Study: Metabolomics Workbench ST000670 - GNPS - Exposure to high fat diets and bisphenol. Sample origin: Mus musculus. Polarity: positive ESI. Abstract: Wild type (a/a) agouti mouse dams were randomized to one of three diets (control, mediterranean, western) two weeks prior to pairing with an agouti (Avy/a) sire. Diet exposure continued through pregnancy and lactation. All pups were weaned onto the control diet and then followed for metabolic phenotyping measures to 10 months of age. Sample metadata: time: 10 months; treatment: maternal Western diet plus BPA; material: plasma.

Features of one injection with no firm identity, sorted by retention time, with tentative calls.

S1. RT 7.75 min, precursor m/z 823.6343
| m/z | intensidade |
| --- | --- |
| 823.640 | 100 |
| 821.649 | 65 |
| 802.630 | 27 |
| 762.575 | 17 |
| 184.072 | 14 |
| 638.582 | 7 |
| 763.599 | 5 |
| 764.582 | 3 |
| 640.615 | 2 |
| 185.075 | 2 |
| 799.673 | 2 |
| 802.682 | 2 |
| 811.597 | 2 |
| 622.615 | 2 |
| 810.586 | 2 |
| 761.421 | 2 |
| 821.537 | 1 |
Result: Best ion formula, uncertain: C48H89NO7P+. What was isolated is the M+1 isotope of that ion.

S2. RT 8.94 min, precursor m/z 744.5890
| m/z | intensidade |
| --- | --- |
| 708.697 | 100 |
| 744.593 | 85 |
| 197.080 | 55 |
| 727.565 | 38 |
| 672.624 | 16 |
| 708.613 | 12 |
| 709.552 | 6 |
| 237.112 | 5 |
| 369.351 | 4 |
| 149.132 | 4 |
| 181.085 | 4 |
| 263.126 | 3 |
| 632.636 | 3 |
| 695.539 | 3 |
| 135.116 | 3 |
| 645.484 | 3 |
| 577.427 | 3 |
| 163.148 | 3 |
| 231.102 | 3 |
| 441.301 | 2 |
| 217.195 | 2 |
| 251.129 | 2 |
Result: Precursor loses NH3 to 727.565, HCl to 708.613. No formula scored well. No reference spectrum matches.

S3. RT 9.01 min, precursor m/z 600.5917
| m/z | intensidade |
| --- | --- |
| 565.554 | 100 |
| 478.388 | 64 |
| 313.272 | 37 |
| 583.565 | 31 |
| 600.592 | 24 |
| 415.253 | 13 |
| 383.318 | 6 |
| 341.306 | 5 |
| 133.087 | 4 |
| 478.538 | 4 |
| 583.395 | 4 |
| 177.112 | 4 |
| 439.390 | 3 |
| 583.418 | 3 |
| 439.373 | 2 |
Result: Best ion formula, uncertain: C37H78NO4+.
Fragment ions: 600.592 precursor | 583.565 C37H75O4+ (loss of NH3) | 565.554 C37H73O3+ (loss of H2O + NH3) | 478.538 C33H68N+ | 313.272 C19H37O3+

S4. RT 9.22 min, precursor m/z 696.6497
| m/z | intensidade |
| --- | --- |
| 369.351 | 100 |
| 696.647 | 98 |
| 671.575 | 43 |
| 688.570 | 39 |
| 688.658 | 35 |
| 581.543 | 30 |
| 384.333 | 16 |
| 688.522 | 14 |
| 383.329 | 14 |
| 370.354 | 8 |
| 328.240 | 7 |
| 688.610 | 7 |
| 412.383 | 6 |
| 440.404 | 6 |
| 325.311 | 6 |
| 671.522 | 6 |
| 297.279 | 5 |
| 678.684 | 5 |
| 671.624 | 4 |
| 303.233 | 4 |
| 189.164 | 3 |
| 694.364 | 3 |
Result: Best ion formula, uncertain: C43H86NO5+.

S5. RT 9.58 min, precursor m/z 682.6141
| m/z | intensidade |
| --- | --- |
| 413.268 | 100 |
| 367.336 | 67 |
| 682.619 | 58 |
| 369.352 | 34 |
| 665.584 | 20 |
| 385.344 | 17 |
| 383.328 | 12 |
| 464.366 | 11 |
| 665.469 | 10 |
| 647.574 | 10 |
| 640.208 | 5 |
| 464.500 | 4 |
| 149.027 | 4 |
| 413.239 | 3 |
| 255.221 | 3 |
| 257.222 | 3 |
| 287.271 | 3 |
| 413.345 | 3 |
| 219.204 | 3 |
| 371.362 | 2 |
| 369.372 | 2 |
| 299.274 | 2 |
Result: Best ion formula, uncertain: C45H80NO3+.

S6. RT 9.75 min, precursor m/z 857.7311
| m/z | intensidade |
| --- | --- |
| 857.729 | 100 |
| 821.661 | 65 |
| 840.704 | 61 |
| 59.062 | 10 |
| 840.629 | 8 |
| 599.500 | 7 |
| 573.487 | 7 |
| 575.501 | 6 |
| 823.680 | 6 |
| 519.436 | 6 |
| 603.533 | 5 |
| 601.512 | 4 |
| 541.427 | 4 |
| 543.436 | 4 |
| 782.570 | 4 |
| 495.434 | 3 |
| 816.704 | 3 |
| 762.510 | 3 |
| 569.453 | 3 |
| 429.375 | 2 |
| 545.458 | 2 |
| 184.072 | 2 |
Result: Best ion formula, uncertain: C53H97N2O6+. Another ion of the same compound would help confirm this.

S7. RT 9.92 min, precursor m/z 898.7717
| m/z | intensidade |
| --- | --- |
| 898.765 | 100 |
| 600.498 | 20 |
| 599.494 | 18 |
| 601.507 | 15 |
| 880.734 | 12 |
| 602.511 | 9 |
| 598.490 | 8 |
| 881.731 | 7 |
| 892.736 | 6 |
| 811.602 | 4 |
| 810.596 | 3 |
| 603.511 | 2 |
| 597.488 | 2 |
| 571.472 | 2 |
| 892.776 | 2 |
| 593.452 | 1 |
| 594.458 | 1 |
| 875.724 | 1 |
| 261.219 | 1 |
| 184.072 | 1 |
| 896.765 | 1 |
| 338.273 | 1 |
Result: Best ion formula, uncertain: C57H102NO6+. Class: Glycerolipids. What was isolated is the M+2 isotope of that ion.

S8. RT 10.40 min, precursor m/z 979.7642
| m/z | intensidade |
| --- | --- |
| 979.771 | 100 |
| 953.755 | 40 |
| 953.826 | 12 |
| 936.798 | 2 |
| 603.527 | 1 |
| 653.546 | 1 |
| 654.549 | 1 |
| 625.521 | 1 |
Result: Best ion formula, uncertain: C63H104NaO6+.
